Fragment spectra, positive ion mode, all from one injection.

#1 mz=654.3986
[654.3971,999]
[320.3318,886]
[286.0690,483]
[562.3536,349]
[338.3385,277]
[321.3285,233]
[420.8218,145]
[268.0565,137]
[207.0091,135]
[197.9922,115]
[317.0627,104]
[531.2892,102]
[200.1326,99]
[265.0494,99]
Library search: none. No confident formula. RT 8.6 min.

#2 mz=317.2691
[299.2586,999] "C18H35O3+ loss of H2O"
[95.0847,537] "C7H11+"
[207.2097,422] "C15H27+"
[111.1170,417] "C8H15+"
[83.0858,329] "C6H11+"
[109.1021,275] "C8H13+"
[281.2406,222]
[149.0618,200]
[131.9756,186]
[145.0494,160]
[299.2006,155]
[133.1035,146]
[189.1552,146]
[175.1547,138]
Best ion formula, uncertain: C18H37O4+. Confidence 0.82. RT 8.7 min.

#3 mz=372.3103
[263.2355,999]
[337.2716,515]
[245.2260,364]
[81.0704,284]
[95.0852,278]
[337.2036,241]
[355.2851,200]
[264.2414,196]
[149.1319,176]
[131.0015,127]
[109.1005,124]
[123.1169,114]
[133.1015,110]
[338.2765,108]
Ion formula C21H42NO4+; adduct and structure open. RT 9.0 min.

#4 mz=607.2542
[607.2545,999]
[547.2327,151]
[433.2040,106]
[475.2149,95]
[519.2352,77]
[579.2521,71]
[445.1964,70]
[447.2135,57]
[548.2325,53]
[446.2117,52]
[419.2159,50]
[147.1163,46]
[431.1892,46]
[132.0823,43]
Best ion formula, uncertain: C35H35N4O6+. This scan alone may not settle the call. RT 9.2 min.

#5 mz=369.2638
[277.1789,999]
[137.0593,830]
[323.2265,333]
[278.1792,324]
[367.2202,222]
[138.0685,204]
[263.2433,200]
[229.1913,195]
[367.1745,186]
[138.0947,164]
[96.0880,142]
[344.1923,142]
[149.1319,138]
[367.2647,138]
Best ion formula, uncertain: C21H37O5+. This scan alone may not settle the call. Much of the strong signal is not assigned to this ion. RT 9.2 min.

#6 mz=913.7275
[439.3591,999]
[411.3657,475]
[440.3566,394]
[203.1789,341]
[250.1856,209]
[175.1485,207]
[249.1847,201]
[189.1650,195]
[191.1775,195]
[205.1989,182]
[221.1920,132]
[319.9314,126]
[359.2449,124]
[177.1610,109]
Best ion formula, uncertain: C60H97O6+. RT 9.4 min.

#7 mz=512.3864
[142.0261,999] "C2H9NO4P+"
[369.3514,172] "C27H45+"
[512.3844,102] "precursor"
[255.2357,86]
[163.1492,60]
[143.0286,59]
[379.3375,59]
[370.3571,48]
[509.2661,48]
[147.1211,44]
[161.1358,44]
[145.0200,36]
[237.2210,36]
[135.0966,33]
Ion C29H55NO4P+, likely [M+H]+ of C29H54NO4P; structure open. This scan alone may not settle the call. Confidence 0.76. RT 9.5 min.
Possible structures for C29H54NO4P [M+H]+ (probability): CC(C)CCCC(C)C1CCC2C3CCC4CC(OP(=O)(O)OCCN)CCC4(C)C3CCC12C (in silico), p=12%; something else, p=88%

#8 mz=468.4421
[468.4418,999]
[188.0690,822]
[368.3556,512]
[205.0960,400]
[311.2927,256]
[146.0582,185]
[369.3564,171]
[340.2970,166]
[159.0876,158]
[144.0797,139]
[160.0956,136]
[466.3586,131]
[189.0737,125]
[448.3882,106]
Best ion formula, uncertain: C29H58NO3+. This scan alone may not settle the call. RT 9.5 min.

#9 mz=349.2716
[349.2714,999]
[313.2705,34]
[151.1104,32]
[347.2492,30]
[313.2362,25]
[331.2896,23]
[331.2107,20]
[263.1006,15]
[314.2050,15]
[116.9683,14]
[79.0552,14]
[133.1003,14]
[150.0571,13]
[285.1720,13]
Ion formula C20H38NaO3+; adduct and structure open. Another ion of the same compound would help confirm this. RT 9.6 min.

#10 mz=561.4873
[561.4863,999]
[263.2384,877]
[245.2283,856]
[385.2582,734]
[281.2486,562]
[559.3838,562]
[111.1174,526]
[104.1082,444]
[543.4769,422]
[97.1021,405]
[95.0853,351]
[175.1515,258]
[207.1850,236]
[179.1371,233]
Ion formula C36H65O4+; adduct and structure open. RT 9.9 min.

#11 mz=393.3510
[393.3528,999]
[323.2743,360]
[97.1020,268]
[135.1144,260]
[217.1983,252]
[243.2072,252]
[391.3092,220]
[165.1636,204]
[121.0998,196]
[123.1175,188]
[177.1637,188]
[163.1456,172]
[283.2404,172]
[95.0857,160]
Best ion formula, uncertain: C29H45+. RT 10.0 min.

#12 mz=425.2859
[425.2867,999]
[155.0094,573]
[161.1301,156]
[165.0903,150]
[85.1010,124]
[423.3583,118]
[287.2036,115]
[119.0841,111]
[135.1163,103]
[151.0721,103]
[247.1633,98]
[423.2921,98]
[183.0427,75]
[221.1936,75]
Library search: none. No confident formula. Small ions: 135.1163 C10H15+, 85.1010 C6H13+. RT 10.1 min.

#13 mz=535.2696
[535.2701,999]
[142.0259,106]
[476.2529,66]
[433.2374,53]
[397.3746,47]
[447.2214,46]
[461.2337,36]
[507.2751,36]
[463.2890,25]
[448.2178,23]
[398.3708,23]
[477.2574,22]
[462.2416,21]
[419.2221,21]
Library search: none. No confident formula. Neutral losses: CO to 507.2751. RT 10.2 min.

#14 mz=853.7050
[427.3568,999] "C29H47O2+"
[409.3471,568] "C29H45O+"
[428.3581,215]
[410.3485,194]
[807.9953,188]
[189.1636,95] "C14H21+"
[203.1805,80]
[219.1754,66]
[215.1797,58] "C16H23+"
[147.1180,55]
[836.6909,52]
[175.1475,51] "C13H19+"
[850.0523,51]
[245.1873,50]
Best ion formula, uncertain: C58H93O4+. Another ion of the same compound would help confirm this. Confidence 0.66. RT 10.2 min.

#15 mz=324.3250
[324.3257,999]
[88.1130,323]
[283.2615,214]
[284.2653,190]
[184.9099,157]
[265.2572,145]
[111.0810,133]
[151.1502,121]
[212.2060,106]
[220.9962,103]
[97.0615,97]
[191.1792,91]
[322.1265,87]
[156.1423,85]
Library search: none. No confident formula. RT 10.5 min.

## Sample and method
Sample origin: Mus musculus
Instrument: maXis
Project: CalTech murine model autism study
